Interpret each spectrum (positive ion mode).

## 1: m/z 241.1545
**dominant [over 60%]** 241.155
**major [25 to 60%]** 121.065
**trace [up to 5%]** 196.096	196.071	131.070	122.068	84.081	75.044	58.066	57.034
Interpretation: Fragment formulas: 121.065 C8H9O+, 75.044 C3H7O2+. Ion C12H21N2O3+, likely [M+NH4]+ of C12H17NO3; structure open. Eluted at 0.4 min.

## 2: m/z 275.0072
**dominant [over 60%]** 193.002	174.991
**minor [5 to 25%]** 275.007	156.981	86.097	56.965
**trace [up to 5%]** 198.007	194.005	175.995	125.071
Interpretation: Reads as metal adduct ion. Eluted at 0.4 min.

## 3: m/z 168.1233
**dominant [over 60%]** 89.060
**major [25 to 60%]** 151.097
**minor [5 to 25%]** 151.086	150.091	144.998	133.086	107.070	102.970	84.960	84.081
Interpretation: Losses from the precursor: NH3 to 151.097, H2O + NH3 to 133.086. Tentatively Triethylene glycol, OCCOCCOCCO (C6H14O4, [M+NH4]+). Eluted at 0.4 min.
Candidates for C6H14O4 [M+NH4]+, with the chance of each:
0.51 Triethylene glycol, OCCOCCOCCO
0.03 1-[1-(1-hydroxyethoxy)ethoxy]ethanol, CC(O)OC(C)OC(C)O
0.46 something else

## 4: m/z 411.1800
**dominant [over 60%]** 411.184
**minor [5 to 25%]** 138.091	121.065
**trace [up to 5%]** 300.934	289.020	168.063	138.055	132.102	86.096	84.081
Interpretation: By mass alone: 86.096 C5H12N+, 84.081 C5H10N+. Commonly read as 86.096 (leucine or isoleucine immonium), though other structures fit. Eluted at 0.4 min.

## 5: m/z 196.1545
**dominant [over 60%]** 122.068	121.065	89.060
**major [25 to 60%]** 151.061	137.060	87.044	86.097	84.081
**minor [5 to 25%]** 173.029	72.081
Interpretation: Composition C8H22NO4+; not identified further. This scan alone may not settle the call. Eluted at 0.4 min.

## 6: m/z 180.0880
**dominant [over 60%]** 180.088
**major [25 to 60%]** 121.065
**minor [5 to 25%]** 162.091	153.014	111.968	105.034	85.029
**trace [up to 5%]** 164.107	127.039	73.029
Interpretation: Composition C7H10N5O+; not identified further. This scan alone may not settle the call. Eluted at 0.4 min.

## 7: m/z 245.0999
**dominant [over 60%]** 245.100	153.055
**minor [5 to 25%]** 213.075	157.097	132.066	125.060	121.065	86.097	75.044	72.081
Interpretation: By mass alone: 86.097 C5H12N+, 75.044 C3H7O2+, 72.081 C4H10N+. Commonly read as 86.097 (leucine or isoleucine immonium), though other structures fit. Eluted at 0.5 min.

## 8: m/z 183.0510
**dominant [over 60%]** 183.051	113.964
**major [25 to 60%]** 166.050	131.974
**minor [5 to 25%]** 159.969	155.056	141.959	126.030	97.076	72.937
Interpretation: Losses from the precursor: CO to 155.056. Composition C6H7N4O3+; not identified further. This scan alone may not settle the call. Eluted at 0.5 min.

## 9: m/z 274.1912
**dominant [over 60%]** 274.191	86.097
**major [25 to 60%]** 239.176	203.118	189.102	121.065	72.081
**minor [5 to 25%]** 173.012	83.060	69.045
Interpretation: Best ion formula, uncertain: C16H24N3O+. Eluted at 0.5 min.
Candidates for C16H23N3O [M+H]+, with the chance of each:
0.14 4-N-(6-methoxy-4-methylquinolin-8-yl)pentane-1,4-diamine, COc1cc(NC(C)CCCN)c2nccc(C)c2c1
0.86 something else

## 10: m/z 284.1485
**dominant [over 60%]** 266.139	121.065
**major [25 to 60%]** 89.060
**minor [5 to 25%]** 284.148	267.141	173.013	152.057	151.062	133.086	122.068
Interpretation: Losses from the precursor: H2O to 266.139. Main product ions: 266.139 C14H20NO4+, 121.065 C8H9O+, 89.060 C4H9O2+. Ion C14H22NO5+, likely [M+H]+ of C14H21NO5; structure open. Eluted at 0.5 min.

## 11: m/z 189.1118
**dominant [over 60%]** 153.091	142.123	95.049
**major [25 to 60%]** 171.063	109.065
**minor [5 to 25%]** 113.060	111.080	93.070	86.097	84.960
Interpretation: Losses from the precursor: 2 H2O to 153.091. By mass alone: 86.097 C5H12N+. Commonly read as 86.097 (leucine or isoleucine immonium), though other structures fit. Eluted at 0.5 min.

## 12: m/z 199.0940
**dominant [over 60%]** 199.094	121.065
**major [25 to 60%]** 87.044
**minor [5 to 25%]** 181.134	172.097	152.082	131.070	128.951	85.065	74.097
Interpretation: By mass alone: 152.082 C7H10N3O+, 87.044 C4H7O2+. Eluted at 0.5 min.

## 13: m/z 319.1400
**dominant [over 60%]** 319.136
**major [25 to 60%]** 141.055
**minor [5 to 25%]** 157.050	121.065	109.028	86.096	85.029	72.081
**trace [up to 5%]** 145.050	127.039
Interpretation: By mass alone: 86.096 C5H12N+, 85.029 C4H5O2+, 72.081 C4H10N+. Commonly read as 86.096 (leucine or isoleucine immonium), though other structures fit. Ranked ion formulas (unconfirmed): C15H19N4O4+, score 0.34. Eluted at 0.5 min.

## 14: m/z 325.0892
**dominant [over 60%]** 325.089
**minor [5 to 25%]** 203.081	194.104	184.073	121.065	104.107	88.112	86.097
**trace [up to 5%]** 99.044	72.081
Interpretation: By mass alone: 104.107 C5H14NO+, 88.112 C5H14N+, 86.097 C5H12N+, 72.081 C4H10N+. Commonly read as 104.107 (choline), though other structures fit. Ranked ion formulas (unconfirmed): C11H21N2O5S2+, score 0.09. Eluted at 0.5 min.

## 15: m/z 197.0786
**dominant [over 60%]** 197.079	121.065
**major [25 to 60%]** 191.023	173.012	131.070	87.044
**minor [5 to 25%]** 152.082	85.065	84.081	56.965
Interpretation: By mass alone: 87.044 C4H7O2+. Eluted at 0.5 min.

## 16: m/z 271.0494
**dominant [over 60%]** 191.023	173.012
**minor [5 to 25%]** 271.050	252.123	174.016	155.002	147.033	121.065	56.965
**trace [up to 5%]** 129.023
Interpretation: Reads as metal adduct ion. Eluted at 0.5 min.

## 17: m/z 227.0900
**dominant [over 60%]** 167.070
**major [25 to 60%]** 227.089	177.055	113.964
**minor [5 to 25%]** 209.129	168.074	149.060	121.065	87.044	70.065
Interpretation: By mass alone: 87.044 C4H7O2+, 70.065 C4H8N+. Commonly read as 70.065 (proline immonium), though other structures fit. Eluted at 0.5 min.

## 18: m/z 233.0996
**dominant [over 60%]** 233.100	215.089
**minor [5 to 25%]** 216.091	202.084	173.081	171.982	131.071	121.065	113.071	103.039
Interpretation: Losses from the precursor: H2O to 215.089. By mass alone: 113.071 C5H9N2O+. Ranked ion formulas (unconfirmed): C8H18NaO6+, score 0.09. Eluted at 0.5 min.

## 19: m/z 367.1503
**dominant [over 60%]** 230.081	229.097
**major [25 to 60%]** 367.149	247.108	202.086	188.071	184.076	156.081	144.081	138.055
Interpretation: Likely 1-beta-D-Glucopyranosyl-L-tryptophan, NC(Cc1cn(C2OC(CO)C(O)C(O)C2O)c2ccccc12)C(=O)O or a close isomer (C17H22N2O7, [M+H]+). Eluted at 0.5 min.
Candidates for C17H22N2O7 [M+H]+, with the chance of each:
0.30 Tryptophan 2-C-mannoside, NC(Cc1c(C2OC(CO)C(O)C(O)C2O)[nH]c2ccccc12)C(=O)O
0.12 O=C(O)C1Cc2c([nH]c3ccccc23)C(C(O)C(O)C(O)C(O)CO)N1
0.10 1-beta-D-Glucopyranosyl-L-tryptophan, NC(Cc1cn(C2OC(CO)C(O)C(O)C2O)c2ccccc12)C(=O)O
0.48 something else

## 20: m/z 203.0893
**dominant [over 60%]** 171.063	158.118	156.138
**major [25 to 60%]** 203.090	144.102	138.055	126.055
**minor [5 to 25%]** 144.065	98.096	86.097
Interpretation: Losses from the precursor: CH4O to 171.063. By mass alone: 144.065 C6H10NO3+, 98.096 C6H12N+. Eluted at 0.5 min.

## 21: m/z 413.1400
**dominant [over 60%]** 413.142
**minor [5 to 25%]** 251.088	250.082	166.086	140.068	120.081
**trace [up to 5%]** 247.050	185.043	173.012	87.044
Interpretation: Losses from the precursor: C6H10O5 to 251.088. By mass alone: 120.081 C8H10N+, 87.044 C4H7O2+. Commonly read as 120.081 (phenylalanine immonium), though other structures fit. Eluted at 0.5 min.

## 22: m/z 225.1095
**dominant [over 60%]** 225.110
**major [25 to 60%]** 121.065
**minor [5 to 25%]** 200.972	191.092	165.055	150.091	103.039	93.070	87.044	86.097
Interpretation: By mass alone: 103.039 C4H7O3+, 87.044 C4H7O2+, 86.097 C5H12N+. Commonly read as 86.097 (leucine or isoleucine immonium), though other structures fit. Eluted at 0.5 min.

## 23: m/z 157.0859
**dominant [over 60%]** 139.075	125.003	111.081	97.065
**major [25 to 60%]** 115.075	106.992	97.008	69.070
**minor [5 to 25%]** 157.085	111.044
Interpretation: Losses from the precursor: H2O to 139.075, C2H2O to 115.075, CH2O2 to 111.081, C2H4O2 to 97.065. By mass alone: 69.070 C5H9+. Eluted at 0.5 min.

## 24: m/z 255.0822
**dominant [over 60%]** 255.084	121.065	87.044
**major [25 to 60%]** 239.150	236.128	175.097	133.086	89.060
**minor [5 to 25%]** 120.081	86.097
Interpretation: By mass alone: 89.060 C4H9O2+, 87.044 C4H7O2+. Commonly read as 89.060 (polyethylene glycol unit), though other structures fit. Eluted at 0.6 min.

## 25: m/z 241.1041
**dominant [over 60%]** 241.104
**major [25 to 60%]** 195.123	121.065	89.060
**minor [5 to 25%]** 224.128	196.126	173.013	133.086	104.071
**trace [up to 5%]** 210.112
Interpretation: Best ion formula, uncertain: C10H18NaO5+. Another ion of the same compound would help confirm this. Eluted at 0.6 min.

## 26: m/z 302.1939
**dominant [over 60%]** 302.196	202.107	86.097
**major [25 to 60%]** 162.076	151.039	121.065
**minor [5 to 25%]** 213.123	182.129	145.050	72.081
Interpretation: Tentatively CC1(C)CC(OC(=O)CCC(=O)O)CC(C)(C)N1CCO (C15H27NO5, [M+H]+). This scan alone may not settle the call. Eluted at 0.6 min.
Candidates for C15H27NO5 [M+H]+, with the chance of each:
0.51 CC1(C)CC(OC(=O)CCC(=O)O)CC(C)(C)N1CCO
0.49 something else

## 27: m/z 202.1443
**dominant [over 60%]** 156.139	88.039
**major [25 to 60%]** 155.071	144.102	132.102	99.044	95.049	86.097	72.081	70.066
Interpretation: Losses from the precursor: CH2O2 to 156.139. Fragment formulas: 156.139 C9H18NO+, 132.102 C6H14NO2+, 88.039 C3H6NO2+. Ion C10H20NO3+, likely [M+H]+ of C10H19NO3; structure open. Eluted at 0.6 min.

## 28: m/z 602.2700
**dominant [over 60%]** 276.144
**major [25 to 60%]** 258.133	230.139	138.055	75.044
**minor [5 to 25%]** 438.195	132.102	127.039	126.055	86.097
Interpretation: Best ion formula, uncertain: C24H44NO16+. This scan alone may not settle the call. Eluted at 0.6 min.

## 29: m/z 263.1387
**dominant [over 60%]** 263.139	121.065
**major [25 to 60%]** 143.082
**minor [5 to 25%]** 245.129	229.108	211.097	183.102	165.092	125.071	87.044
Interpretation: Losses from the precursor: H2O to 245.129. Assigned ions: 143.082 C6H11N2O2+, 125.071 C6H9N2O+, 121.065 C8H9O+, 87.044 C4H7O2+. Ion C14H19N2O3+, likely [M+H]+ of C14H18N2O3; structure open. Eluted at 0.6 min.

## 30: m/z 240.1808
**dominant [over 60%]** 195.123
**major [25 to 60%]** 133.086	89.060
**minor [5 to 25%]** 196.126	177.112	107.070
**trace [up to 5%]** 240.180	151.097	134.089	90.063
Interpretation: Losses from the precursor: C2H7N to 195.123. Fragments: 195.123 C8H19O5+, 89.060 C4H9O2+. [M+NH4]+ of C10H22O5, probably 3,6,9,12-Tetraoxatetradecan-1-ol, CCOCCOCCOCCOCCO. Class: Organooxygen compounds. Eluted at 0.6 min.
Candidates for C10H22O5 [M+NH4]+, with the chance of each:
0.73 3,6,9,12-Tetraoxatetradecan-1-ol, CCOCCOCCOCCOCCO
0.27 something else

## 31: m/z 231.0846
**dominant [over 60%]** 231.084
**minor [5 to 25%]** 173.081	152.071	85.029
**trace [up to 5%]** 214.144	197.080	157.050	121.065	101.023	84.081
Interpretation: By mass alone: 101.023 C4H5O3+, 85.029 C4H5O2+, 84.081 C5H10N+. Commonly read as 84.081 (lysine or pipecolate immonium), though other structures fit. Eluted at 0.6 min.

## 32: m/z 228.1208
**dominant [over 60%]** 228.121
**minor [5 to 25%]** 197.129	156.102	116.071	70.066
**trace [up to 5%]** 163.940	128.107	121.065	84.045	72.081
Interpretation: Best ion formula, uncertain: C9H19NNaO4+. This scan alone may not settle the call. Eluted at 0.6 min.

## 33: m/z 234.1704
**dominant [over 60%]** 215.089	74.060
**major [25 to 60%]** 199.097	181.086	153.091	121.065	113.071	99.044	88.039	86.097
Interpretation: Best ion formula, uncertain: C11H24NO4+. This scan alone may not settle the call. Eluted at 0.6 min.

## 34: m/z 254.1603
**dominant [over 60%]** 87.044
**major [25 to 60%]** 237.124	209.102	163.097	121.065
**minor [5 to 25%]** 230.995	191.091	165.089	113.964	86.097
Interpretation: Losses from the precursor: C2H7N to 209.102, C3H9NO2 to 163.097. Best ion formula, uncertain: C10H24NO6+. This scan alone may not settle the call. Eluted at 0.6 min.

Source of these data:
Source: Homo sapiens
Mass spectrometer: Q Exactive
Method: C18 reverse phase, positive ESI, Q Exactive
Material: feces
Time: day 6
Extract: ethanol-water (9:1)
